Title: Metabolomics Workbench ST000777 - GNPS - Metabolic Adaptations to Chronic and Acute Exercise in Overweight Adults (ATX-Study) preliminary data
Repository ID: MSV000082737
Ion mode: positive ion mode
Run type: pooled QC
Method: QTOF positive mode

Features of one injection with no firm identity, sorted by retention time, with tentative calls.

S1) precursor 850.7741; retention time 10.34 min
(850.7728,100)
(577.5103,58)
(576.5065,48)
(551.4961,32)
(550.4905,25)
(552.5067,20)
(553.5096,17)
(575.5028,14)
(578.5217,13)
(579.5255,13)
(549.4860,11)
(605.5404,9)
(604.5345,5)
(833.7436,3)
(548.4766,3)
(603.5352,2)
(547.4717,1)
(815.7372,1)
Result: The ion is C53H102NO6+. What was isolated is the M+2 isotope of that ion.

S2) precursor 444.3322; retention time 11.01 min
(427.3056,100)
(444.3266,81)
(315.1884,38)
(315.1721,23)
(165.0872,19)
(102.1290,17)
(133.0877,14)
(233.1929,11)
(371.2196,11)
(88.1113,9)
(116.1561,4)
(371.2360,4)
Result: Neutral losses: NH3 to 427.3056. Small ions: 88.1113 C5H14N+. No formula scored well. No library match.

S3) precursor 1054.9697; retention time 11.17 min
(1054.9713,100) = C68H128NO6+ (precursor)
(772.7427,11) = C47H98NO6+
(786.7676,4) = C52H100NO3+
(88.1141,3)
(100.1135,2)
(579.5193,2)
(895.7996,2) = C58H105NO5+•
(601.5432,1)
(896.7715,1)
(790.7493,1)
Result: Ion formula probably C68H128NO6+.

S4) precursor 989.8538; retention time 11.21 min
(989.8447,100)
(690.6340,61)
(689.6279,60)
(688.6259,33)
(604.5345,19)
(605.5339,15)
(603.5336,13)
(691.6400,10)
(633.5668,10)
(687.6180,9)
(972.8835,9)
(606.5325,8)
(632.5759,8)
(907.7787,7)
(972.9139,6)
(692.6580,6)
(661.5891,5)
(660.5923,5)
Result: Ion formula probably C63H114NaO6+. This ion alone may not settle the call.

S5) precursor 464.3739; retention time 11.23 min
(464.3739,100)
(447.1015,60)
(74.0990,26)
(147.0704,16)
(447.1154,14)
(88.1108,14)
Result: The ion is C28H50NO4+. This scan alone may not settle the call.

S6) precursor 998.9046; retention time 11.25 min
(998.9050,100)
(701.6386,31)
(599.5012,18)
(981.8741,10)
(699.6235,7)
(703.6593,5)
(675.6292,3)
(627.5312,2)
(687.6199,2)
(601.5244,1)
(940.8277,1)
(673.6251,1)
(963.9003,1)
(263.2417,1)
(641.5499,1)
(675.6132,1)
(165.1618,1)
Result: The ion is C64H120NO6+.

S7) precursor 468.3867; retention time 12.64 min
(468.3879,100) = C24H54NO7+ (precursor)
(283.1745,32) = C12H27O7+
(451.3621,11) = C24H51O7+
(102.1290,9)
(88.1133,7)
(133.0841,4)
(89.0611,3)
(451.3309,3)
(177.1097,1)
(433.3253,1)
(381.2430,1)
Result: Ion formula probably C24H54NO7+. This spectrum alone may not be enough to confirm it.

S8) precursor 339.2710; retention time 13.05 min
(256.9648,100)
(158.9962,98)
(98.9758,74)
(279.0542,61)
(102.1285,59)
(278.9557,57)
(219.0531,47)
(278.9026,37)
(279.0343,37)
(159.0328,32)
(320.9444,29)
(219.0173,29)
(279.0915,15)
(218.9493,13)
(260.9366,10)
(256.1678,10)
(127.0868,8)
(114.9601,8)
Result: Small ions: 127.0868 C6H11N2O+, 102.1285 C6H16N+. No formula scored well. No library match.

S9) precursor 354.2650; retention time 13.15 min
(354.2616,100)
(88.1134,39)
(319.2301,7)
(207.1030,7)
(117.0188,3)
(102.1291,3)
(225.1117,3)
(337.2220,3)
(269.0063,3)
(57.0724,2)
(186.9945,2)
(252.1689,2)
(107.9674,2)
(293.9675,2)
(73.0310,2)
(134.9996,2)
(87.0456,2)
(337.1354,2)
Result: Neutral losses: H2O + NH3 to 319.2301. Small ions: 117.0188 C4H5O4+. No formula scored well. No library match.

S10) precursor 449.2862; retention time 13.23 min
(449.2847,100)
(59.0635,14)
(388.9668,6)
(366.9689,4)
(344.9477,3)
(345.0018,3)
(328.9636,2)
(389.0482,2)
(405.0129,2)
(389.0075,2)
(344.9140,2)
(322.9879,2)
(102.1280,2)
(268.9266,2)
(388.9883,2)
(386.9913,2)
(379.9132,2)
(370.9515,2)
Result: Small ions: 102.1280 C6H16N+. No formula scored well. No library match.

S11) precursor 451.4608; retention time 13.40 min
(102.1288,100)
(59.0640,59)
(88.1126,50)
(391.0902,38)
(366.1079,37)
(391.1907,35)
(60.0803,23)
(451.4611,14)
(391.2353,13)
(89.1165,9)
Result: Small ions: 88.1126 C5H14N+, 60.0803 C3H10N+. No formula scored well. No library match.

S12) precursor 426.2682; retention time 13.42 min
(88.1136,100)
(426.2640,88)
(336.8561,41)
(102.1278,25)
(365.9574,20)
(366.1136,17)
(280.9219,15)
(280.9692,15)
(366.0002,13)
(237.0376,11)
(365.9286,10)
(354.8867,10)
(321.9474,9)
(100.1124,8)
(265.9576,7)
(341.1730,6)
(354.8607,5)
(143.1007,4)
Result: Small ions: 102.1278 C6H16N+, 100.1124 C6H14N+. No formula scored well. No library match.

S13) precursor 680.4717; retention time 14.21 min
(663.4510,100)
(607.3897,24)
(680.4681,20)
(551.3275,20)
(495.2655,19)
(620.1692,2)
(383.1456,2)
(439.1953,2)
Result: Candidate ion formulas, none certain: C35H72NO7P2+ (86% of fragment height). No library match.

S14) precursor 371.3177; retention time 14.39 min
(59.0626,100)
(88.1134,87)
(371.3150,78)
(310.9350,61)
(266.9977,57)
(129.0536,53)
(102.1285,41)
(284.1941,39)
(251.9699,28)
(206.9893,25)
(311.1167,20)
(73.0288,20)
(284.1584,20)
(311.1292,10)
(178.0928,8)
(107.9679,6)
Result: Small ions: 102.1285 C6H16N+, 73.0288 C3H5O2+. No formula scored well. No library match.

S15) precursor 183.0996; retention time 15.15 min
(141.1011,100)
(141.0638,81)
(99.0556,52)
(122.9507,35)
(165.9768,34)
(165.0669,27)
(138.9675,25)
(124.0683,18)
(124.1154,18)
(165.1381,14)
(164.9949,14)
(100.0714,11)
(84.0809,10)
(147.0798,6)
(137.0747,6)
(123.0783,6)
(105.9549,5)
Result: No formula scored well. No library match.

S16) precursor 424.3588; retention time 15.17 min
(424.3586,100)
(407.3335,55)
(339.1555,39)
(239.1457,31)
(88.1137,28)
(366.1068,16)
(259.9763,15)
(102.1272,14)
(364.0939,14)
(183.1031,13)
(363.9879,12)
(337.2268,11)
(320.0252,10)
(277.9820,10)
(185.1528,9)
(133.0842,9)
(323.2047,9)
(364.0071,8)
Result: Neutral losses: NH3 to 407.3335. Small ions: 102.1272 C6H16N+. No formula scored well. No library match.

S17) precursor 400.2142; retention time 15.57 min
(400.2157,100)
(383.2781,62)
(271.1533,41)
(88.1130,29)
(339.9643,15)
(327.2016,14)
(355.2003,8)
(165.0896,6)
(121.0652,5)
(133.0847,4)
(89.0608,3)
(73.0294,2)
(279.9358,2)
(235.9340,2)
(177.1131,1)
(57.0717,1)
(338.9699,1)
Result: Small ions: 121.0652 C8H9O+, 88.1130 C5H14N+. No formula scored well. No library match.

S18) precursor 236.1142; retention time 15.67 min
(159.0645,100) = C7H11O4+
(236.1118,85) = C9H18NO6+ (precursor)
(158.0134,32)
(98.9771,21)
(219.1159,11)
(175.9817,10)
(113.0552,8)
(194.0888,4)
(115.9580,3)
Result: [M+NH4]+ of C9H14O6; probably triacetin, CC(=O)OCC(COC(C)=O)OC(C)=O or a near isomer.
Possible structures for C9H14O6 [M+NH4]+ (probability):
- triacetin, CC(=O)OCC(COC(C)=O)OC(C)=O (0.39)
- other (0.61)

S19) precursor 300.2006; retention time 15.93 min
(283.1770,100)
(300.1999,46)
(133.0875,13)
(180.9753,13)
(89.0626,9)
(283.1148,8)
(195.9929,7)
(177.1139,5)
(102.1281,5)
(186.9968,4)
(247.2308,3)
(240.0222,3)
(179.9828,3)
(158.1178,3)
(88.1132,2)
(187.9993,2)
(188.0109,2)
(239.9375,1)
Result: Ion formula probably C12H30NO7+. This spectrum alone may not be enough to confirm it.

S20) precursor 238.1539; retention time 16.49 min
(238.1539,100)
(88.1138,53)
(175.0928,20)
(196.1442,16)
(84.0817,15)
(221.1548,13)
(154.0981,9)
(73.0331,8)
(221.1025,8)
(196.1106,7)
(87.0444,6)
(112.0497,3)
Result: Neutral losses: C2H2O to 196.1442. Small ions: 87.0444 C4H7O2+, 84.0817 C5H10N+. No formula scored well. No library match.

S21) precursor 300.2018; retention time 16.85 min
(283.1743,100) = C12H27O7+
(300.2003,45) = C12H30NO7+ (precursor)
(133.0853,11) = C6H13O3+
(177.1099,8)
(89.0596,8) = C4H9O2+
(180.9786,7)
(88.1125,5)
(187.0006,5)
(102.1273,5)
(240.0093,4)
(265.1745,2)
(130.9384,2)
(80.9508,2)
(283.2564,2)
(240.9845,1)
Result: [M+NH4]+ of C12H26O7; probably Hexaethylene glycol, OCCOCCOCCOCCOCCOCCO or a near isomer. Class: Organooxygen compounds.
Possible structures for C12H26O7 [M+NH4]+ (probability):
- Hexaethylene glycol, OCCOCCOCCOCCOCCOCCO (0.46)
- other (0.54)

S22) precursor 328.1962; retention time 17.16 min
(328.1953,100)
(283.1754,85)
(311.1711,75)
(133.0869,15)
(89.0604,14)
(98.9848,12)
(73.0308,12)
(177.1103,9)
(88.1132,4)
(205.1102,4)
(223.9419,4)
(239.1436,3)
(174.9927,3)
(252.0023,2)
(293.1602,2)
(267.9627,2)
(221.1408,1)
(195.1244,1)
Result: Neutral losses: NH3 to 311.1711, CH3NO to 283.1754. Candidate ion formulas, none certain: C13H30NO8+ (45% of fragment height). Top candidate: [M+NH4]+ of C13H26O8. If C13H30NO8+: fragment formulas: 311.1711 C13H27O8+, 283.1754 C12H27O7+, 89.0604 C4H9O2+. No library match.

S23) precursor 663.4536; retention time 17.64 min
(663.4509,100) = C42H64O4P+ (precursor)
(607.3873,23) = C38H56O4P+
(495.2627,21) = C30H40O4P+
(551.3287,20) = C34H48O4P+
(576.4198,14)
(562.4088,6)
(383.1370,6)
(439.2014,5) = C26H32O4P+
(102.1289,2)
(88.1117,1)
Result: [M+H]+ of C42H63O4P; probably Tris(2,4-di-tert-butylphenyl)phosphate, CC(C)(C)c1ccc(OP(=O)(Oc2ccc(C(C)(C)C)cc2C(C)(C)C)Oc2ccc(C(C)(C)C)cc2C(C)(C)C)c(C(C)(C)C)c1 or a near isomer. Class: Organic phosphoric acids and derivatives.
Possible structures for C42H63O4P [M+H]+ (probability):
- Tris(2,4-di-tert-butylphenyl)phosphate, CC(C)(C)c1ccc(OP(=O)(Oc2ccc(C(C)(C)C)cc2C(C)(C)C)Oc2ccc(C(C)(C)C)cc2C(C)(C)C)c(C(C)(C)C)c1 (0.19)
- tris(3,5-ditert-butylphenyl) phosphate, CC(C)(C)c1cc(OP(=O)(Oc2cc(C(C)(C)C)cc(C(C)(C)C)c2)Oc2cc(C(C)(C)C)cc(C(C)(C)C)c2)cc(C(C)(C)C)c1 (0.08)
- tris(2,5-ditert-butylphenyl) phosphate, CC(C)(C)c1ccc(C(C)(C)C)c(OP(=O)(Oc2cc(C(C)(C)C)ccc2C(C)(C)C)Oc2cc(C(C)(C)C)ccc2C(C)(C)C)c1 (0.06)
- tris(3,4-ditert-butylphenyl) phosphate, CC(C)(C)c1ccc(OP(=O)(Oc2ccc(C(C)(C)C)c(C(C)(C)C)c2)Oc2ccc(C(C)(C)C)c(C(C)(C)C)c2)cc1C(C)(C)C (0.05)
- tris(2,3-ditert-butylphenyl) phosphate, CC(C)(C)c1cccc(OP(=O)(Oc2cccc(C(C)(C)C)c2C(C)(C)C)Oc2cccc(C(C)(C)C)c2C(C)(C)C)c1C(C)(C)C (0.04)
- other (0.58)

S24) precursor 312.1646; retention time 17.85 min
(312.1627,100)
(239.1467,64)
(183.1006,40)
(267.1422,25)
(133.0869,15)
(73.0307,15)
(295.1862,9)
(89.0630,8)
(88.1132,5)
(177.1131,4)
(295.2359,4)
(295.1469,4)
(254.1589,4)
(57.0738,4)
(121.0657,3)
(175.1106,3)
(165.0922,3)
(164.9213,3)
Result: Small ions: 133.0869 C6H13O3+, 121.0657 C8H9O+. No formula scored well. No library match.

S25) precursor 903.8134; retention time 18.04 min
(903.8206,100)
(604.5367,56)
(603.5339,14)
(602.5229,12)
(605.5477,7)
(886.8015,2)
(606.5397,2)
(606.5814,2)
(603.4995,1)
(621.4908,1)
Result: Ion formula probably C57H108NO6+. What was isolated is the M+1 isotope of that ion.
